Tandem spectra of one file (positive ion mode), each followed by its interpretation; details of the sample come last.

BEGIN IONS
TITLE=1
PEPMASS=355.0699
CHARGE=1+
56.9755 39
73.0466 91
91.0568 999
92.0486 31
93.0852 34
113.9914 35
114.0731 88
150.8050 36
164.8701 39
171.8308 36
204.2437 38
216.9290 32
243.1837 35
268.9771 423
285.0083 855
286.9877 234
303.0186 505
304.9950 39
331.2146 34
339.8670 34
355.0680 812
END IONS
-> Reads as siloxane background ion. This scan alone may not settle the call. Estimated probability 0.93. RT 0.5 min.

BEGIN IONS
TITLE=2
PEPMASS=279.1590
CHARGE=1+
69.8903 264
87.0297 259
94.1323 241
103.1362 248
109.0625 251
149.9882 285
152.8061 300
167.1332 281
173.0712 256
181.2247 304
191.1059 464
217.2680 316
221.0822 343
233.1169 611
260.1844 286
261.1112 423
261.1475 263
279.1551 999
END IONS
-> Ion formula C16H23O4+; adduct and structure open. RT 0.5 min.

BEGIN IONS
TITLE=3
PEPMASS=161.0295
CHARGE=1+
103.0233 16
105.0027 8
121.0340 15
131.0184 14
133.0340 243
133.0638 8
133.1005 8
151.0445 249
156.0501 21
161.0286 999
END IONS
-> Probably not a sample metabolite as such: magnesium adduct ion, MgC4H9O5+. This scan alone may not settle the call. Estimated probability 0.92. RT 0.7 min.

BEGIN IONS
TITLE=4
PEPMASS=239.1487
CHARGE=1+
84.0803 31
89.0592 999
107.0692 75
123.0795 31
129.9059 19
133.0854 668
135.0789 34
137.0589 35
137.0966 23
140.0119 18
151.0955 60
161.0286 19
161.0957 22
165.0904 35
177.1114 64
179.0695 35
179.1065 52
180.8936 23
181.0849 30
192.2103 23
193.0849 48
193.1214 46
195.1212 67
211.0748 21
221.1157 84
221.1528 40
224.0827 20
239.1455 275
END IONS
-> [M+H]+ of C10H22O6; probably pentaethylene glycol, OCCOCCOCCOCCOCCO or a near isomer. Estimated probability 0.79. RT 0.8 min.
Ranked candidates for C10H22O6 [M+H]+: pentaethylene glycol, OCCOCCOCCOCCOCCO 0.49 | not listed 0.51
Assigned peaks: m/z 89.0592 C4H9O2+ | m/z 107.0692 C4H11O3+ | m/z 133.0854 C6H13O3+ | m/z 151.0955 C6H15O4+ (loss of C4H8O2) | m/z 177.1114 C8H17O4+ (loss of C2H6O2) | m/z 195.1212 C8H19O5+ (loss of C2H4O) | m/z 239.1455 precursor

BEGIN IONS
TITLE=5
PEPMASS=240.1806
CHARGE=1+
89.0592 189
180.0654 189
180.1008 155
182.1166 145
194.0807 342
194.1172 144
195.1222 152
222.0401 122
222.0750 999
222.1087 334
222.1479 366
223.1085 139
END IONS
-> Ion formula C10H26NO5+; adduct and structure open. This scan alone may not settle the call. RT 1.0 min.

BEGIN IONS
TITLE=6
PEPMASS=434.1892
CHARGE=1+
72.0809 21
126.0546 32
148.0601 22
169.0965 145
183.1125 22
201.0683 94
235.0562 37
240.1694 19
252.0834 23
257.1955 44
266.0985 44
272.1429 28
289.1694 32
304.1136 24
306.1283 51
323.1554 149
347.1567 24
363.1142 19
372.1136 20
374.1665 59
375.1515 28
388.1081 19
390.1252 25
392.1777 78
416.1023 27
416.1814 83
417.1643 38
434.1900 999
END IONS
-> Losses from the precursor: C2H2O to 392.1777, C2H4O2 to 374.1665. Ranked ion formulas (unconfirmed): C19H29N3NaO7+ (76% of fragment height); C22H26F2N3O4+ (80% of fragment height). The first would be C19H29N3O7 as [M+Na]+. If C19H29N3NaO7+: fragments: 392.1777 C17H27N3NaO6+, 390.1252 C16H21N3NaO7+, 375.1515 C17H24N2NaO6+, 374.1665 C17H25N3NaO5+, 363.1142 C15H20N2NaO7+, 347.1567 C16H24N2NaO5+, 323.1554 C14H24N2NaO5+, 306.1283 C11H20N3O7+, 272.1429 C8H22N3O7+, 252.0834 C10H15NNaO5+, 240.1694 C12H22N3O2+, 201.0683 C16H9+, 183.1125 C9H15N2O2+, 169.0965 C8H13N2O2+, 148.0601 C5H10NO4+, 126.0546 C6H8NO2+, 72.0809 C4H10N+. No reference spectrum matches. RT 1.0 min.

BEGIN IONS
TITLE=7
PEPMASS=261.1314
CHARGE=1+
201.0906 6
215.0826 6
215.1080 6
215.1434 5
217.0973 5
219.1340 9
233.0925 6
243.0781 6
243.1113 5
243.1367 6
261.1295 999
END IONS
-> Ion formula probably C10H22NaO6+. Another ion of the same compound would help confirm this. RT 1.0 min.

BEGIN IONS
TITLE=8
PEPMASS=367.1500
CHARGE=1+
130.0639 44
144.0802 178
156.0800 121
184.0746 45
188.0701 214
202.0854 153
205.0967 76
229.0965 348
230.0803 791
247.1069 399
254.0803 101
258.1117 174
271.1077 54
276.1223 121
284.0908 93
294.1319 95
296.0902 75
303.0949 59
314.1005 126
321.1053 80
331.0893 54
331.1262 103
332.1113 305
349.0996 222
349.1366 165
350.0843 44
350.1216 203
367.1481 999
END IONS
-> Tentatively Tryptophan 2-C-mannoside, NC(Cc1c(C2OC(CO)C(O)C(O)C2O)[nH]c2ccccc12)C(=O)O (C17H22N2O7, [M+H]+). Estimated probability 0.60. RT 1.2 min.
Ranked candidates for C17H22N2O7 [M+H]+: Tryptophan 2-C-mannoside, NC(Cc1c(C2OC(CO)C(O)C(O)C2O)[nH]c2ccccc12)C(=O)O 0.60 | O=C(O)C1Cc2c([nH]c3ccccc23)C(C(O)C(O)C(O)C(O)CO)N1 0.10 | 1-beta-D-Glucopyranosyl-L-tryptophan, NC(Cc1cn(C2OC(CO)C(O)C(O)C2O)c2ccccc12)C(=O)O 0.06 | not listed 0.24
Assigned peaks: m/z 130.0639 C9H8N+ | m/z 144.0802 C10H10N+ | m/z 156.0800 C11H10N+ | m/z 184.0746 C12H10NO+ | m/z 188.0701 C11H10NO2+ | m/z 202.0854 C12H12NO2+ | m/z 205.0967 C11H13N2O2+ | m/z 229.0965 C13H13N2O2+ | m/z 230.0803 C13H12NO3+ | m/z 247.1069 C13H15N2O3+ | m/z 254.0803 C15H12NO3+ | m/z 258.1117 C15H16NO3+ | m/z 271.1077 C15H15N2O3+ (loss of C2H8O4) | m/z 276.1223 C15H18NO4+ (loss of C2H5NO3) | m/z 284.0908 C16H14NO4+ (loss of CH9NO3) | m/z 294.1319 C15H20NO5+ (loss of C2H3NO2) | m/z 296.0902 C17H14NO4+ (loss of H9NO3) | m/z 303.0949 C15H15N2O5+ (loss of C2H8O2) | m/z 314.1005 C17H16NO5+ (loss of 2 H2O + NH3) | m/z 321.1053 C15H17N2O6+ (loss of C2H6O) | m/z 331.1262 C17H19N2O5+ (loss of 2 H2O) | m/z 332.1113 C17H18NO6+ (loss of H2O + NH3) | m/z 349.1366 C17H21N2O6+ (loss of H2O) | m/z 350.1216 C17H20NO7+ (loss of NH3) | m/z 367.1481 precursor

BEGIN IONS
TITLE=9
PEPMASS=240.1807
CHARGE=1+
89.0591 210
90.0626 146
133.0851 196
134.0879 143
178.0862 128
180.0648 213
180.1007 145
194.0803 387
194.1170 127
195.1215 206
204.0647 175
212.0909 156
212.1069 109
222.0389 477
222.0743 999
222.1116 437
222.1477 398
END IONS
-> Ion formula C10H26NO5+; adduct and structure open. This scan alone may not settle the call. RT 1.2 min.

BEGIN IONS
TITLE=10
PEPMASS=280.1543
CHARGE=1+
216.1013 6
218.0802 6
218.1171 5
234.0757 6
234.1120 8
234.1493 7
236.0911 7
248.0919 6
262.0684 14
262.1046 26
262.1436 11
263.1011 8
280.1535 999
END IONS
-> Ion formula probably C15H22NO4+. This scan alone may not settle the call. RT 1.2 min.

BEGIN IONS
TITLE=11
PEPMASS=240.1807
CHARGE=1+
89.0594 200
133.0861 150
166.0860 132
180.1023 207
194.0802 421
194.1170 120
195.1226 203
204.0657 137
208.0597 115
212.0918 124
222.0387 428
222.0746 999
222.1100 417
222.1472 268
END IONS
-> Ion formula C10H26NO5+; adduct and structure open. This scan alone may not settle the call. RT 1.2 min.

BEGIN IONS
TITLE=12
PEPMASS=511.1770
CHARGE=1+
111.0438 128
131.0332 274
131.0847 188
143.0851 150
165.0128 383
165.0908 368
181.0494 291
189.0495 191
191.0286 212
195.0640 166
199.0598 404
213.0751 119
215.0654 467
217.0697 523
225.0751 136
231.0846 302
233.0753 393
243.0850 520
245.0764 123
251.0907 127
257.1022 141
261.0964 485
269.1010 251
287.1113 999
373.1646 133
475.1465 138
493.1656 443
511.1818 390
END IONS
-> Losses from the precursor: H2O to 493.1656. Ranked ion formulas (unconfirmed): C19H31N2O14+ (100% of fragment height). The first would be C19H30N2O14 as [M+H]+. If C19H31N2O14+: main product ions: 493.1656 C19H29N2O13+, 287.1113 C13H19O7+, 269.1010 C13H17O6+, 261.0964 C11H17O7+, 257.1022 C12H17O6+, 251.0907 C13H15O5+, 245.0764 C9H13N2O6+, 243.0850 C11H15O6+, 233.0753 C8H13N2O6+, 231.0846 C10H15O6+, 225.0751 C11H13O5+, 217.0697 C9H13O6+, 215.0654 C8H11N2O5+, 213.0751 C10H13O5+, 199.0598 C9H11O5+, 195.0640 C10H11O4+, 191.0286 C5H7N2O6+, 189.0495 C6H9N2O5+, 181.0494 C9H9O4+, 165.0908 C10H13O2+, 165.0128 C3H5N2O6+, 143.0851 C11H11+, 131.0847 C10H11+, 131.0332 C5H7O4+, 111.0438 C6H7O2+. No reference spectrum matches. RT 1.3 min.

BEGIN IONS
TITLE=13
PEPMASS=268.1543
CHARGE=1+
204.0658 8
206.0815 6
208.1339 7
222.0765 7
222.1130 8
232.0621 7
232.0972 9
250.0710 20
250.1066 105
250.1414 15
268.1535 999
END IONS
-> Ion formula C14H22NO4+; adduct and structure open. This scan alone may not settle the call. RT 1.4 min.

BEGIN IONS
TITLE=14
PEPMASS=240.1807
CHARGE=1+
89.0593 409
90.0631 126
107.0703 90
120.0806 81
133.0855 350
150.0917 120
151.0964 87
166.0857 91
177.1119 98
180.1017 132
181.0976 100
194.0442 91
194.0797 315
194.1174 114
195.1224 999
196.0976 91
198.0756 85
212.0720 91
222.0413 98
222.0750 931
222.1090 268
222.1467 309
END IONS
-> Tentatively 3,6,9,12-Tetraoxatetradecan-1-ol, CCOCCOCCOCCOCCO (C10H22O5, [M+NH4]+). RT 1.4 min.

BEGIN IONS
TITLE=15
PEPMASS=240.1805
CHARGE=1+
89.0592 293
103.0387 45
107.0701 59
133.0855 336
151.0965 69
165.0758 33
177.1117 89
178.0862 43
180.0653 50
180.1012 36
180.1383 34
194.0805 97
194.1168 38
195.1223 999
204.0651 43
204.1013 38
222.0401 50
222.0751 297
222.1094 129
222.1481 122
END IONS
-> Tentatively 3,6,9,12-Tetraoxatetradecan-1-ol, CCOCCOCCOCCOCCO (C10H22O5, [M+NH4]+). Estimated probability 0.62. RT 1.4 min.
Ranked candidates for C10H22O5 [M+NH4]+: 3,6,9,12-Tetraoxatetradecan-1-ol, CCOCCOCCOCCOCCO 0.62 | not listed 0.38
Assigned peaks: m/z 89.0592 C4H9O2+ | m/z 103.0387 C4H7O3+ | m/z 107.0701 C4H11O3+ | m/z 151.0965 C6H15O4+ (loss of C4H11NO) | m/z 177.1117 C8H17O4+ (loss of C2H9NO) | m/z 195.1223 C8H19O5+ (loss of C2H7N)

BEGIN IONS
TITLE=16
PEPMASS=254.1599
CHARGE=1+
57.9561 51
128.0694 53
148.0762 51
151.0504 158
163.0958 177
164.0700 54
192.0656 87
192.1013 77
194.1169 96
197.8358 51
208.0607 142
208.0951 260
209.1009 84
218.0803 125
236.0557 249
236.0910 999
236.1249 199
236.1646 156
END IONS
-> Ion formula C10H24NO6+; adduct and structure open. This scan alone may not settle the call. RT 1.5 min.

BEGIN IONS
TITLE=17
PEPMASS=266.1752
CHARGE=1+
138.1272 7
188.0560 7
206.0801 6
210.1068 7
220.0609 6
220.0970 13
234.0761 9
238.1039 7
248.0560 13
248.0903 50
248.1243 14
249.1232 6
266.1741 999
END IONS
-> Ion formula probably C15H24NO3+. The call may need more than this one scan. RT 1.5 min.

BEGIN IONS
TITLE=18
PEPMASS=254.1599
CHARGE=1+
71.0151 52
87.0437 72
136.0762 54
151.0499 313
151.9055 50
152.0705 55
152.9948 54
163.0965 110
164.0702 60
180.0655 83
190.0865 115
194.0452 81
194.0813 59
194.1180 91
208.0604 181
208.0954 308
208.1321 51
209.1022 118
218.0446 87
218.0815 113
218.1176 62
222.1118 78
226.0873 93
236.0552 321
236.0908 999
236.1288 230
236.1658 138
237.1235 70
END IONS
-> Ion formula C10H24NO6+; adduct and structure open. This scan alone may not settle the call. RT 1.5 min.

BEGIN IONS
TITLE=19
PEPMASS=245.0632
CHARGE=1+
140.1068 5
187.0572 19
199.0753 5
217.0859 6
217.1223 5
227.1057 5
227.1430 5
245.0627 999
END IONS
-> Ion formula probably C8H14NaO7+. RT 1.5 min.

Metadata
Source given for the study: environmental samples
Mass spectrometer: LTQ Orbitrap Elite
Material: seawater or river water
Latitude and longitude as deposited: 32.58 N, 117.13 W
Method: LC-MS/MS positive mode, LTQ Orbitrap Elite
Setting: surf zone
Extract: PPL solid-phase extraction
Site: Imperial Beach
Study: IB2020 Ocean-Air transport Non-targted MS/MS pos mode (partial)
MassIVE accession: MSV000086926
